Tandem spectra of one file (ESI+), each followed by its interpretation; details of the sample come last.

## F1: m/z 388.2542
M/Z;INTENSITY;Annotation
72.081;45;
87.045;57;C4H7O2+
89.060;1000;C4H9O2+ from *CCOCCO
106.960;41;
131.070;49;
133.086;604;C6H13O3+ from *CCOCCOCCO
156.943;48;
177.113;203;C8H17O4+ from *CCOCCOCCOCCO
371.229;205;C16H35O9+
-> Likely Octaethylene glycol, OCCOCCOCCOCCOCCOCCOCCOCCO (C16H34O9, [M+NH4]+). Confidence 0.90. RT = 2.2 min.
Chance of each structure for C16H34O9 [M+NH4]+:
- Octaethylene glycol, OCCOCCOCCOCCOCCOCCOCCOCCO (0.90)
- none of these (0.10)

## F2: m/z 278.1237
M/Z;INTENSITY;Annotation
60.982;54;
71.102;59;
129.055;116;C6H9O3+
139.039;1000;C7H7O3+
156.057;67;
171.065;744;C8H11O4+
186.970;67;
209.143;72;
-> Tentative composition C11H20NO7+. This ion alone may not settle the call. Confidence 0.86. RT = 2.4 min

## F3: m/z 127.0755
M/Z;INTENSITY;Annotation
55.055;66;C4H7+
56.050;58;
57.034;61;C3H5O+
57.071;73;C4H9+
67.055;140;C5H7+
67.936;104;
69.071;71;C5H9+
71.050;112;C4H7O+
79.055;184;C6H7+
81.034;130;C5H5O+
81.071;1000;C6H9+
82.066;96;
84.960;152;
85.065;133;C5H9O+
85.964;74;
99.081;90;C6H11O+
99.092;170;
109.029;356;
109.065;589;C7H9O+
109.102;129;
116.972;73;
127.075;543;C7H11O2+ precursor
-> Ion C7H11O2+, likely [M+H]+ of C7H10O2; structure open. Confidence 0.86. RT = 0.8 min

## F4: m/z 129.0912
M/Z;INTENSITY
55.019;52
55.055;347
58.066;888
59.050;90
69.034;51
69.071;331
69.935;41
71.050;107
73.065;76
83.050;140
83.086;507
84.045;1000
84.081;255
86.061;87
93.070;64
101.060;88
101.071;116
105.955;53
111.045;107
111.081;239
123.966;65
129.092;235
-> Losses from the precursor: H2O to 111.081, CH2O2 to 83.086, C2H6O to 83.050, C2H4O2 to 69.071. Low-mass fragments fit 111.081 C7H11O+, 101.071 C4H9N2O+, 101.060 C5H9O2+, 86.061 C4H8NO+, 84.081 C5H10N+, 84.045 C4H6NO+, 83.086 C6H11+, 83.050 C5H7O+, 73.065 C4H9O+, 71.050 C4H7O+, 69.071 C5H9+, 69.034 C4H5O+. Possible markers: 84.081 (lysine or pipecolate immonium), 84.045 (glutamate or glutamine fragment). RT = 0.4 min

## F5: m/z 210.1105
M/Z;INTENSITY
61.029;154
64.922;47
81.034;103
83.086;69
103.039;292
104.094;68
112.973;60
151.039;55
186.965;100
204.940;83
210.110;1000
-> Low-mass fragments fit 103.039 C4H7O3+, 83.086 C6H11+, 61.029 C2H5O2+. RT = 2.7 min

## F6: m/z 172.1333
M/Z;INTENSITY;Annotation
55.055;39;
59.050;51;C3H7O+
67.055;468;C5H7+
71.050;34;
81.071;41;C6H9+
83.086;41;C6H11+
89.940;64;
95.086;67;C7H11+
107.951;107;
109.102;1000;C8H13+
111.081;61;C7H11O+
112.048;34;
119.086;46;C9H11+
125.961;105;
130.086;36;
130.967;444;
137.096;71;C9H13O+
139.018;35;
148.977;618;
155.107;183;C9H15O2+
166.988;32;
172.134;99;C9H18NO2+ precursor
-> Ion C9H18NO2+, likely [M+NH4]+ of C9H14O2; structure open. Confidence 0.90. RT = 2.2 min

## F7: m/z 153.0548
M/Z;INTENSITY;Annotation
65.039;138;C5H5+
67.055;38;
79.055;59;C6H7+
81.071;42;C6H9+
83.050;42;C5H7O+
93.034;75;C6H5O+
93.071;181;
95.050;82;C6H7O+
95.086;36;
97.065;60;C6H9O+
107.086;191;
109.065;63;C7H9O+
109.102;73;
110.036;36;
111.044;1000;C6H7O2+
111.081;211;
111.969;43;
125.060;606;C7H9O2+
125.096;139;
135.081;119;
135.117;55;
153.055;356;C8H9O3+ precursor
-> Ion C8H9O3+, likely [M+H]+ of C8H8O3; structure open. Confidence 0.73. RT = 0.5 min.
Chance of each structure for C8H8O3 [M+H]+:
- Vanillin, COc1cc(C=O)ccc1O (0.10)
- none of these (0.90)

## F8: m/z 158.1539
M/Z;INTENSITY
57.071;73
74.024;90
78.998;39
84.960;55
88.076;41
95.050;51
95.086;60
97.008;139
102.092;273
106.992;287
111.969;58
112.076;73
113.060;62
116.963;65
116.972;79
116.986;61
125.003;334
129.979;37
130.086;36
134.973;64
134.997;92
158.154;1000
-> Tentative composition C9H20NO+. RT = 0.3 min

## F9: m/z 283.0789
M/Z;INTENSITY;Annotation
167.068;449;C7H12NaO3+
211.059;179;C8H12NaO5+
233.150;44;
242.832;45;
283.079;1000;C11H16NaO7+ precursor
-> Tentative composition C11H16NaO7+. Confidence 0.87. RT = 2.4 min

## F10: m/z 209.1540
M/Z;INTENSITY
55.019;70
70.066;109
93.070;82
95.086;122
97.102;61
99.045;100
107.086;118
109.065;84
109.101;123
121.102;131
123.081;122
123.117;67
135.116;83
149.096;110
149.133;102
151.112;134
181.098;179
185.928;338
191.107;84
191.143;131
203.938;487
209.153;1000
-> Losses from the precursor: H2O to 191.143, C2H4O2 to 149.133. Low-mass fragments fit 149.133 C11H17+, 123.117 C9H15+, 123.081 C8H11O+, 121.102 C9H13+, 109.101 C8H13+, 109.065 C7H9O+, 107.086 C8H11+, 99.045 C5H7O2+, 97.102 C7H13+, 95.086 C7H11+, 93.070 C7H9+. RT = 0.6 min

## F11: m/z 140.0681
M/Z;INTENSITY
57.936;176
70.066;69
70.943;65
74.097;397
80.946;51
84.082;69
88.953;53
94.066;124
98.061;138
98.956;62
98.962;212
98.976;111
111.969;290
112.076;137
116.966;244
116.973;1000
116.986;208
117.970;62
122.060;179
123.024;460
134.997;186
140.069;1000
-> Tentative composition C5H11NNaO2+. This spectrum alone may not be enough to confirm it. Much of the strong signal is not assigned to this ion. RT = 0.2 min

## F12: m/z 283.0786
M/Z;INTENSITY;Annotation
63.002;45;
89.060;107;C4H9O2+
109.102;73;C8H13+
167.068;398;C7H12NaO3+
211.058;138;C8H12NaO5+
272.854;51;
283.079;1000;C11H16NaO7+ precursor
-> Tentative composition C11H16NaO7+. Confidence 0.72. RT = 2.1 min

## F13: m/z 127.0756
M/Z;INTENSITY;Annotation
55.055;77;C4H7+
55.935;201;
57.035;73;C3H5O+
57.071;84;C4H9+
67.055;124;C5H7+
67.936;82;
71.050;135;C4H7O+
79.055;149;C6H7+
81.034;134;C5H5O+
81.071;1000;C6H9+
82.066;64;
84.960;157;
85.029;81;C4H5O2+
85.065;132;C5H9O+
99.045;58;C5H7O2+
99.081;78;C6H11O+
99.092;107;
109.029;269;
109.065;543;C7H9O+
109.102;171;
116.973;62;
127.076;632;C7H11O2+ precursor
-> Ion C7H11O2+, likely [M+H]+ of C7H10O2; structure open. Confidence 0.86. RT = 0.4 min

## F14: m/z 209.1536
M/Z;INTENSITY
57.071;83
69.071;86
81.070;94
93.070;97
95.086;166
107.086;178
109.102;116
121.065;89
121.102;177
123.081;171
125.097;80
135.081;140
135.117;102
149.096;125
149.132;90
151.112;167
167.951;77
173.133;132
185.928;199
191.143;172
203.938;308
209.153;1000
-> Losses from the precursor: H2O to 191.143, 2 H2O to 173.133, C2H4O2 to 149.132. Low-mass fragments fit 149.096 C10H13O+, 135.117 C10H15+, 135.081 C9H11O+, 125.097 C8H13O+, 123.081 C8H11O+, 121.102 C9H13+, 121.065 C8H9O+, 109.102 C8H13+, 107.086 C8H11+, 95.086 C7H11+, 93.070 C7H9+, 81.070 C6H9+, 69.071 C5H9+. RT = 0.2 min

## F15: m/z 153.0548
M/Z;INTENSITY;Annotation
55.055;38;
65.039;143;C5H5+
67.055;43;C5H7+
79.055;52;C6H7+
83.050;42;C5H7O+
93.034;82;C6H5O+
93.070;211;
95.050;70;C6H7O+
95.086;57;
97.065;84;C6H9O+
107.086;208;
109.065;55;C7H9O+
109.102;75;
110.036;49;
111.044;1000;C6H7O2+
111.081;251;
125.060;607;C7H9O2+
125.096;157;
135.044;60;C8H7O2+
135.081;118;
135.117;42;
153.055;366;C8H9O3+ precursor
-> Ion C8H9O3+, likely [M+H]+ of C8H8O3; structure open. Confidence 0.74. RT = 0.8 min.
Chance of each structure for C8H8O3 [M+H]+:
- Vanillin, COc1cc(C=O)ccc1O (0.14)
- Ortho-Vanillin, COc1cccc(C=O)c1O (0.03)
- none of these (0.83)

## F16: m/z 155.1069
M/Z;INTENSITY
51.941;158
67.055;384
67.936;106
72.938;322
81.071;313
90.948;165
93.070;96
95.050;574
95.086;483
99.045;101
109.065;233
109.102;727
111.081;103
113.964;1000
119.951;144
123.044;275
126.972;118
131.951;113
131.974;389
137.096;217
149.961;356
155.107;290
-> Losses from the precursor: H2O to 137.096, CH2O2 to 109.102, C2H6O to 109.065, C2H4O2 to 95.086. Low-mass fragments fit 137.096 C9H13O+, 111.081 C7H11O+, 109.102 C8H13+, 109.065 C7H9O+, 99.045 C5H7O2+, 95.086 C7H11+, 95.050 C6H7O+, 93.070 C7H9+, 81.071 C6H9+, 67.055 C5H7+. RT = 0.2 min

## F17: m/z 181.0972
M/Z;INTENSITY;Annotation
69.070;87;C5H9+
79.055;73;C6H7+
81.070;70;C6H9+
93.071;192;C7H9+
95.049;75;C6H7O+
95.086;114;C7H11+
107.086;259;C8H11+
111.080;133;C7H11O+
111.969;74;
121.065;112;C8H9O+
121.101;295;
123.044;151;C7H7O2+
123.081;293;C8H11O+
125.071;91;C6H9N2O+
135.081;145;
135.117;251;
139.075;121;C8H11O2+
153.127;81;
163.075;182;
163.112;212;
163.148;74;
181.098;1000;C9H13N2O2+ precursor
-> Tentative composition C9H13N2O2+. Confidence 0.83. RT = 0.5 min

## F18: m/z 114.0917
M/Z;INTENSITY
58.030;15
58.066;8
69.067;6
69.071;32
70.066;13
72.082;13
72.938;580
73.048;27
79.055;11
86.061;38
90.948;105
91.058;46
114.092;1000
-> Tentative composition C6H12NO+. RT = 0.4 min

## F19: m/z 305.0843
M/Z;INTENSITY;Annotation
68.952;26;
103.039;172;C4H7O3+
106.979;32;
178.022;30;
185.043;43;C6H10NaO5+
215.052;176;
245.064;338;C8H14NaO7+
275.074;258;C9H16NaO8+
305.084;1000;C10H18NaO9+ precursor
-> Tentative composition C10H18NaO9+. Confidence 0.62. RT = 2.5 min

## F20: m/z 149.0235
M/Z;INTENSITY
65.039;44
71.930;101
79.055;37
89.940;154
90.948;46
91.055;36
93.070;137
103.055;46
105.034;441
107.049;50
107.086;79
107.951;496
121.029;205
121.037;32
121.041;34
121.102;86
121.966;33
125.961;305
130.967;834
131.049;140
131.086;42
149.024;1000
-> Reads as inorganic or metal-containing ion. Confidence 0.80. RT = 1.8 min

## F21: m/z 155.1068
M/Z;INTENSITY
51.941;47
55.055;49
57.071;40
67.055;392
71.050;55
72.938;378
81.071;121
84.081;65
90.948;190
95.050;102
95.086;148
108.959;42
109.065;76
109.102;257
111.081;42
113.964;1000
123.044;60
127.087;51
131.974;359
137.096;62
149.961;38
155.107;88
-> Ion C9H15O2+, likely [M+H]+ of C9H14O2; structure open. Much of the strong signal is not assigned to this ion. RT = 2.2 min

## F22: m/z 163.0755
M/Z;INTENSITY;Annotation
55.055;47;C4H7+
57.071;86;
79.022;55;
84.961;112;
89.060;64;
91.055;38;
93.070;38;
95.016;185;
102.971;53;
105.034;1000;C7H5O+
107.086;86;C8H11+
116.967;128;
117.070;134;C9H9+
121.065;47;C8H9O+
121.102;69;
135.081;82;C9H11O+
139.982;425;
140.030;158;
145.065;257;C10H9O+
145.102;69;
146.024;48;
163.075;597;C10H11O2+ precursor
-> Ion C10H11O2+, likely [M+H]+ of C10H10O2; structure open. Confidence 0.76. RT = 0.1 min

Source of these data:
Mass spectrometer: Q Exactive
Dose: 10 ug/ml
Dataset: samples run for paper
